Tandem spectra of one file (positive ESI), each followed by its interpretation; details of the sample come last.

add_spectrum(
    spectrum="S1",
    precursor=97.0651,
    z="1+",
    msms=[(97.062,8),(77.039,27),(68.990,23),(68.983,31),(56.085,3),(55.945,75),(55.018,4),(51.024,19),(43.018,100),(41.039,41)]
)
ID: Ion C6H9O+, likely [M+H]+ of C6H8O; structure open.
Fragment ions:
- 55.018: C3H3O+ loss of C3H6
- 51.024: C4H3+ loss of C2H6O
- 43.018: C2H3O+ loss of C4H6
- 41.039: C3H5+ loss of C3H4O

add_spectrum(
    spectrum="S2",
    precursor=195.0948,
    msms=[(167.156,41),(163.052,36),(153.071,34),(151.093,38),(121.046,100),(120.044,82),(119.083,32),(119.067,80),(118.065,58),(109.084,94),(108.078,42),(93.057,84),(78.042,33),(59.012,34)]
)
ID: Small ions: 118.065 C8H8N+.

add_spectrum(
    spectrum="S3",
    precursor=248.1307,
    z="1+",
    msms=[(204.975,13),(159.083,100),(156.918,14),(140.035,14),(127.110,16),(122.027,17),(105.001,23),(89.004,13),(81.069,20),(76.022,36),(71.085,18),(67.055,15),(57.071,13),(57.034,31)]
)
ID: Tentative composition C11H22NO3S+.
Fragment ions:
- 159.083: C8H15OS+ loss of C3H7NO2
- 122.027: C3H8NO2S+
- 105.001: C3H5O2S+
- 81.069: C6H9+
- 76.022: C2H6NS+
- 71.085: C5H11+
- 67.055: C5H7+
- 57.071: C4H9+
- 57.034: C3H5O+

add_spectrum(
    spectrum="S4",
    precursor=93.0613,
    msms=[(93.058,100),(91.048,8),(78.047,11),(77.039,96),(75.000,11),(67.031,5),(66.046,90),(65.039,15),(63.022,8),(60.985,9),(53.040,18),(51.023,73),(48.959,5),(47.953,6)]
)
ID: No confident match or formula.

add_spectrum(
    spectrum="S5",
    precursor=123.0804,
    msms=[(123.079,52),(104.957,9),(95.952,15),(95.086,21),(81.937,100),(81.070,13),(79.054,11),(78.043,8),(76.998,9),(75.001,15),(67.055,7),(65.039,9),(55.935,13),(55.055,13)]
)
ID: Losses from the precursor: CO to 95.086, C2H2O to 81.070. Small ions: 95.086 C7H11+, 81.070 C6H9+, 79.054 C6H7+, 67.055 C5H7+, 65.039 C5H5+, 55.055 C4H7+.

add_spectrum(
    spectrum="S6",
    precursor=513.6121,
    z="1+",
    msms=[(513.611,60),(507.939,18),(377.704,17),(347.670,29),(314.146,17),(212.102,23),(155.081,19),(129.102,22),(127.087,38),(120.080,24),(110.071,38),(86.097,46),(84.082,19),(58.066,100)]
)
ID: Small ions: 120.080 C8H10N+, 86.097 C5H12N+, 84.082 C5H10N+, 58.066 C3H8N+. Possible markers: 120.080 (phenylalanine immonium), 86.097 (leucine or isoleucine immonium), 84.082 (lysine or pipecolate immonium).

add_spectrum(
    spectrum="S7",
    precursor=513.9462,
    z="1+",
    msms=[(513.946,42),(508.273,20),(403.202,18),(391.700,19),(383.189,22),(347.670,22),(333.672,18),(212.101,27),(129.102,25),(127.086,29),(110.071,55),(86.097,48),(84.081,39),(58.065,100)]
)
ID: Small ions: 86.097 C5H12N+, 84.081 C5H10N+, 58.065 C3H8N+. Possible markers: 86.097 (leucine or isoleucine immonium), 84.081 (lysine or pipecolate immonium).

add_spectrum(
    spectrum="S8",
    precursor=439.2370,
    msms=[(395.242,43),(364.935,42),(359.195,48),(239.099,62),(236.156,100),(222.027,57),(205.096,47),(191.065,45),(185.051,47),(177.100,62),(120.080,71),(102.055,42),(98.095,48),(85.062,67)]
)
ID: Losses from the precursor: C8H13NO5 to 236.156. Small ions: 102.055 C4H8NO2+, 98.095 C6H12N+.

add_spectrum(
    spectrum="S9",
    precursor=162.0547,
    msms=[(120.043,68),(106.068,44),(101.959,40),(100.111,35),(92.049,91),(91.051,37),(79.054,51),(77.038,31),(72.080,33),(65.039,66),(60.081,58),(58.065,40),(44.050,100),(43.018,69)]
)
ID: Ion C9H8NO2+, likely [M+H]+ of C9H7NO2; structure open.

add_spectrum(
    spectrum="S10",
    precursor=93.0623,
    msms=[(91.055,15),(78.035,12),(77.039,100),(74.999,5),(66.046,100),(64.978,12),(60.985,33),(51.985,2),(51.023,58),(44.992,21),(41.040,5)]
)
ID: Unknown.

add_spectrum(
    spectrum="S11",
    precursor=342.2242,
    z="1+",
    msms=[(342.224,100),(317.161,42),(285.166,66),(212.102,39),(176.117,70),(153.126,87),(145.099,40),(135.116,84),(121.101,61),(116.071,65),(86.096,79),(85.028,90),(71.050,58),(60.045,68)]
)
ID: Small ions: 135.116 C10H15+, 121.101 C9H13+, 116.071 C5H10NO2+, 86.096 C5H12N+, 71.050 C4H7O+, 60.045 C2H6NO+. Possible markers: 86.096 (leucine or isoleucine immonium).

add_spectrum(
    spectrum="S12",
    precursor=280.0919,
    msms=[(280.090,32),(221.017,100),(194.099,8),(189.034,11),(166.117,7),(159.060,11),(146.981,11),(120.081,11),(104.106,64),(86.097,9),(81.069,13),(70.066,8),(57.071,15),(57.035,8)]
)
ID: [M+Na]+ of C8H20NO6P, probably Glycero-3-phosphocholine, C[N+](C)(C)CCOP(=O)([O-])OCC(O)CO. Likely class: Glycerophospholipids.
Fragment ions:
- 280.090: C8H20NNaO6P+ (precursor)
- 221.017: C5H11NaO6P+ (piece *CCOP(=O)([O-])OCC(O)CO)
- 146.981: C2H5NaO4P+
- 120.081: C8H10N+
- 104.106: C5H14NO+ choline
- 86.097: C5H12N+
- 81.069: C6H9+
- 70.066: C4H8N+
Possible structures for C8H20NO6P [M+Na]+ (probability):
- Glycero-3-phosphocholine, C[N+](C)(C)CCOP(=O)([O-])OCC(O)CO: 0.76
- beta-glycerylphosphocholine, C[N+](C)(C)CCOP(=O)([O-])OC(CO)CO: 0.16
- none of these: 0.08

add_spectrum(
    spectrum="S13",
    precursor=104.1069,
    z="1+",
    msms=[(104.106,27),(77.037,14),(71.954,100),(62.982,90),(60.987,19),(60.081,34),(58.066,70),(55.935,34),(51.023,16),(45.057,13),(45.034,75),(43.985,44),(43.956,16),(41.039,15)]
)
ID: Ion formula C5H14NO+; adduct and structure open. Some main peaks are unassigned, so the spectrum may be mixed.

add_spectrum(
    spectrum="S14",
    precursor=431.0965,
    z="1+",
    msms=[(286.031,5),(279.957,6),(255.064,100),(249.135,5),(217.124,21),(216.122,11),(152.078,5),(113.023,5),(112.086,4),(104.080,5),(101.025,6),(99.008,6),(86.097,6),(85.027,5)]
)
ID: Tentative composition C21H19O10+.
Fragment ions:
- 255.064: C15H11O4+
- 113.023: C5H5O3+
- 99.008: C4H3O3+
- 85.027: C4H5O2+

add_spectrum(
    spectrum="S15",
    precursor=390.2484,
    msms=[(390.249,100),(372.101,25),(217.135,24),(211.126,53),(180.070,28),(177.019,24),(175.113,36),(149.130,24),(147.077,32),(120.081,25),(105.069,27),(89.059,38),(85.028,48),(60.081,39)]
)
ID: Small ions: 120.081 C8H10N+, 89.059 C4H9O2+, 60.081 C3H10N+. Possible markers: 120.081 (phenylalanine immonium), 89.059 (polyethylene glycol unit).

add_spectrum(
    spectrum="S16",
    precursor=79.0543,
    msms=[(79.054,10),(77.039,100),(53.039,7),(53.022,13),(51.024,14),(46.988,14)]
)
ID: Ion formula C6H7+; adduct and structure open.

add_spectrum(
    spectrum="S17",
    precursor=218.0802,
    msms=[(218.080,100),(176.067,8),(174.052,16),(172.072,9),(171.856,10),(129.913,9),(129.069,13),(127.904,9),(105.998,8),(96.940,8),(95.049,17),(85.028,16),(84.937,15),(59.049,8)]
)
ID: Ion C12H12NO3+, likely [M+H]+ of C12H11NO3; structure open.

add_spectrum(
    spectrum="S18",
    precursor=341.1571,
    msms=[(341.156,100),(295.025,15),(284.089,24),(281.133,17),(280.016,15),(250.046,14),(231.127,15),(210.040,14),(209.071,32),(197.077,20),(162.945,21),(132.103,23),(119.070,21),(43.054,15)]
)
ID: Small ions: 119.070 C5H11O3+, 43.054 C3H7+.

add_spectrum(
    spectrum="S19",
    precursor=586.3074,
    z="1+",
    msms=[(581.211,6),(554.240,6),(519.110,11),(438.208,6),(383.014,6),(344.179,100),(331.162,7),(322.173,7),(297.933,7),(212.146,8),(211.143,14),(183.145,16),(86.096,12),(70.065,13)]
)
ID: Small ions: 86.096 C5H12N+, 70.065 C4H8N+.

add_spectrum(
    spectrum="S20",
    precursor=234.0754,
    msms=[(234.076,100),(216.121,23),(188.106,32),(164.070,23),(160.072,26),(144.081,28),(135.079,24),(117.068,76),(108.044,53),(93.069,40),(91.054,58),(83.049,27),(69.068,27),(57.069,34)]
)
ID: Tentative composition C12H12NO4+.

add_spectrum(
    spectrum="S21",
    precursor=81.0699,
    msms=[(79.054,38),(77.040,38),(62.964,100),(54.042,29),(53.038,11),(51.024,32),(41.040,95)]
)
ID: Possibly a dimer of the ion at 41.040. Losses from the precursor: C2H4 to 53.038. Small ions: 79.054 C6H7+, 53.038 C4H5+, 41.040 C3H5+.

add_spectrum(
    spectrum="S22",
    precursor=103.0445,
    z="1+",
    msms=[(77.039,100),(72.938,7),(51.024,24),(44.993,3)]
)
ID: Unknown.

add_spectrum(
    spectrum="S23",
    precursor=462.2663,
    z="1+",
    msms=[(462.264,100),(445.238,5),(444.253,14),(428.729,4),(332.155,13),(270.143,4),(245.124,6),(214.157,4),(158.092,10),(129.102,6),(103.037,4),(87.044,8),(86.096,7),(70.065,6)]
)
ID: Losses from the precursor: NH3 to 445.238. Small ions: 87.044 C4H7O2+, 86.096 C5H12N+, 70.065 C4H8N+. Possible markers: 86.096 (leucine or isoleucine immonium), 70.065 (proline immonium).

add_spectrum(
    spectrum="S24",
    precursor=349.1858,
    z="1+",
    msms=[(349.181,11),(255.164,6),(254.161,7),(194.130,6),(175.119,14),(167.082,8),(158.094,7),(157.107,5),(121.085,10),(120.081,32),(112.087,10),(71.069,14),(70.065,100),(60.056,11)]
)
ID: Tentative formulas, best first: C17H25N4O4+ 0.32. Small ions: 120.081 C8H10N+, 70.065 C4H8N+. Possible markers: 120.081 (phenylalanine immonium), 70.065 (proline immonium).

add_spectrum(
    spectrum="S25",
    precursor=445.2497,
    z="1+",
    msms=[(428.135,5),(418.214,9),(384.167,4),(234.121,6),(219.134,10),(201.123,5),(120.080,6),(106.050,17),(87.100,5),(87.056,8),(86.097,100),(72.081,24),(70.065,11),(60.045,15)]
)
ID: Small ions: 120.080 C8H10N+, 106.050 C3H8NO3+, 87.056 C3H7N2O+, 86.097 C5H12N+, 72.081 C4H10N+, 70.065 C4H8N+, 60.045 C2H6NO+. Possible markers: 86.097 (leucine or isoleucine immonium).

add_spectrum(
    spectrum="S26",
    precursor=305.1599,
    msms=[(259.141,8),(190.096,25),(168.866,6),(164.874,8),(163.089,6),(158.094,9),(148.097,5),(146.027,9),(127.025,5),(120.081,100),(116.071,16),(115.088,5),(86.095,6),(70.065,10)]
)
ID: Ion C15H21N4O3+, likely [M+H]+ of C15H20N4O3; structure open.
Fragment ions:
- 190.096: C10H12N3O+
- 148.097: C6H14NO3+
- 120.081: C8H10N+
- 116.071: C5H10NO2+
- 115.088: C5H11N2O+
- 70.065: C4H8N+

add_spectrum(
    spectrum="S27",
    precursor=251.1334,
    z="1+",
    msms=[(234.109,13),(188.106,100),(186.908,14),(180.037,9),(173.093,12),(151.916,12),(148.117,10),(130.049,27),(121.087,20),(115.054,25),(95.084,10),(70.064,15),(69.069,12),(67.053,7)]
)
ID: Tentative formulas, best first: C12H19N4S+ 0.14.

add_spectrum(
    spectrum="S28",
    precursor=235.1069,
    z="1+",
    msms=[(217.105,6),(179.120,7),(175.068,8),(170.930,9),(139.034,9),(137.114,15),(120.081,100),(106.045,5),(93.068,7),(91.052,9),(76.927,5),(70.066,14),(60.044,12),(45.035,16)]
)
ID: Ion C12H15N2O3+, likely [M+H]+ of C12H14N2O3; structure open.
Fragment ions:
- 120.081: C8H10N+
- 70.066: C4H8N+
- 60.044: C2H6NO+

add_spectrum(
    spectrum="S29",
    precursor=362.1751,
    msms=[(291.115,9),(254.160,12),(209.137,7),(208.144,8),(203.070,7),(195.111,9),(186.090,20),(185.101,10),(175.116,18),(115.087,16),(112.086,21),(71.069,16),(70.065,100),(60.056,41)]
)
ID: Small ions: 115.087 C5H11N2O+, 70.065 C4H8N+. Possible markers: 70.065 (proline immonium).

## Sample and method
Organism: Homo sapiens
MS platform: 6545 Q-TOF LC/MS
Data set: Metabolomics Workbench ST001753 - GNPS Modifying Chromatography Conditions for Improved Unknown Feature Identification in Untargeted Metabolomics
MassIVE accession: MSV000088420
